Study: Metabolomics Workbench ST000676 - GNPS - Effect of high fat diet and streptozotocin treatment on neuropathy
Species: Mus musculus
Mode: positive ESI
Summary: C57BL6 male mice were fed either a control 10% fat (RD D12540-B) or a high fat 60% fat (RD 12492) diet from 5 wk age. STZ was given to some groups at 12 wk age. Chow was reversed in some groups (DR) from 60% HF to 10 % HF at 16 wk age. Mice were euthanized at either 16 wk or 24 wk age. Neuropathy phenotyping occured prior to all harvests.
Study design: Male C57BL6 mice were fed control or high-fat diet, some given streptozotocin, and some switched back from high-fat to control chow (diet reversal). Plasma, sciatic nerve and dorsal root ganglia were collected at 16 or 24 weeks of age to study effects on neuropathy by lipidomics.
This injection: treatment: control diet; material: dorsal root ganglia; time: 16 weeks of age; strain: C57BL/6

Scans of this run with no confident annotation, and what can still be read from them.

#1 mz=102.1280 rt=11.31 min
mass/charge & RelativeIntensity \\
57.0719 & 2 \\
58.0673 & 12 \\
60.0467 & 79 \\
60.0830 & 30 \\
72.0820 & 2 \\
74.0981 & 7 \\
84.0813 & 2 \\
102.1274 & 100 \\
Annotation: Tentative composition C6H16N+. Much of the strong signal is not assigned to this ion.

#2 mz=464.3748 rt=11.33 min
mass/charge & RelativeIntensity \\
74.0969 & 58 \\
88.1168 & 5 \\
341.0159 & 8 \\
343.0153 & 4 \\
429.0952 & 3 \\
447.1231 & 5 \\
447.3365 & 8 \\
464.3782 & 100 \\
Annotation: Formula candidates: C28H50NO4+, score 0.27. By mass alone: 74.0969 C4H12N+.

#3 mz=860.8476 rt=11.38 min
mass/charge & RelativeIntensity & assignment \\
559.5547 & 2 &  \\
561.5622 & 65 & C38H73O2+ \\
563.5758 & 17 & C38H75O2+ \\
587.5816 & 8 &  \\
589.5941 & 11 & C40H77O2+ \\
675.6317 & 24 & C44H83O4+ \\
843.8607 & 2 &  \\
860.8456 & 100 & precursor \\
Annotation: Tentative composition C56H110NO4+.

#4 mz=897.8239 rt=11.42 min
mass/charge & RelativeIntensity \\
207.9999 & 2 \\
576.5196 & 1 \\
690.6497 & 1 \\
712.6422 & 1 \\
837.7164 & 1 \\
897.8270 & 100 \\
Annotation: Tentative composition C57H110NaO5+. Another ion of the same compound would help confirm this.

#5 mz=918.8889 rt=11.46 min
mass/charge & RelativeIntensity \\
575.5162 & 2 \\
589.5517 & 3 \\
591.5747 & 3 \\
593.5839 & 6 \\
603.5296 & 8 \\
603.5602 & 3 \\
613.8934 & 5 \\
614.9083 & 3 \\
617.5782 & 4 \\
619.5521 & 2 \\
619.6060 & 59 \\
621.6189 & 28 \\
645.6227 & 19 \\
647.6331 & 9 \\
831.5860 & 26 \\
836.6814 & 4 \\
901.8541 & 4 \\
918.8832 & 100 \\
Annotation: Tentative composition C59H116NO5+. A better scan would help confirm this.

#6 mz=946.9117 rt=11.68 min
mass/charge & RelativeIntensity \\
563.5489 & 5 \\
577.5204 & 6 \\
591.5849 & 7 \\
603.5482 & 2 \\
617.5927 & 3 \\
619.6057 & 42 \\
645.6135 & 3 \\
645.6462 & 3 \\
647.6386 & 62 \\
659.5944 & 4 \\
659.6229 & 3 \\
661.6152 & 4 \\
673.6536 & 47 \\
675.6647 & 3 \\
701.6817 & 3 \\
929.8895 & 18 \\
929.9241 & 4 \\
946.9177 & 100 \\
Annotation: Tentative composition C61H120NO5+. A better scan would help confirm this.

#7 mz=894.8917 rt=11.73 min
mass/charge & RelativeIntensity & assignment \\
207.9982 & 6 &  \\
537.5265 & 7 & C35H69O3+ \\
551.5096 & 5 &  \\
565.5569 & 22 & C37H73O3+ \\
579.5342 & 7 &  \\
593.5912 & 26 &  \\
607.5676 & 11 &  \\
621.6202 & 100 & C41H81O3+ \\
635.5985 & 6 &  \\
649.6503 & 6 & C43H85O3+ \\
689.6465 & 6 &  \\
709.6171 & 5 &  \\
711.6277 & 19 &  \\
829.6671 & 7 &  \\
835.6220 & 30 &  \\
836.6787 & 7 &  \\
859.7173 & 8 &  \\
877.8604 & 15 & C57H113O5+ (loss of NH3) \\
Annotation: Tentative composition C57H116NO5+.

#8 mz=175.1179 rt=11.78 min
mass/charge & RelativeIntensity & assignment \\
60.0564 & 8 &  \\
70.0655 & 48 & C4H8N+ \\
72.0821 & 1 &  \\
73.0423 & 1 &  \\
100.0077 & 1 &  \\
112.0862 & 2 & C5H10N3+ (loss of CH5NO2) \\
115.0862 & 4 & C5H11N2O+ (loss of CH4N2O) \\
116.0709 & 12 & C5H10NO2+ (loss of CH5N3) \\
130.0969 & 9 & C5H12N3O+ (loss of CH3NO) \\
132.9892 & 2 &  \\
157.1070 & 3 &  \\
157.1362 & 2 &  \\
158.0907 & 10 &  \\
175.1185 & 100 & precursor \\
Annotation: Tentatively Arginine, NC(N)=NCCCC(N)C(=O)O or a related isomer (C6H14N4O2, [M+H]+). Class: Carboxylic acids and derivatives.
Candidates for C6H14N4O2 [M+H]+, with the chance of each: Arginine, NC(N)=NCCCC(N)C(=O)O (0.44); not listed (0.56)

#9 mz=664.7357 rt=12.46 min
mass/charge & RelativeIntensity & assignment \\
282.3150 & 4 & C19H40N+ \\
300.3272 & 1 & C19H42NO+ \\
338.3785 & 5 & C23H48N+ \\
439.2067 & 1 &  \\
440.2066 & 1 &  \\
495.2694 & 2 &  \\
496.2726 & 4 &  \\
510.5625 & 11 & C34H72NO+ \\
549.4930 & 1 &  \\
551.3262 & 1 &  \\
552.3348 & 4 &  \\
576.6461 & 8 & C40H82N+ (loss of C5H12O) \\
594.6566 & 1 & C40H84NO+ (loss of C5H10) \\
607.3974 & 1 &  \\
608.3960 & 6 &  \\
629.5386 & 2 &  \\
647.5483 & 1 &  \\
664.7358 & 100 & precursor \\
Annotation: Tentative composition C45H94NO+.
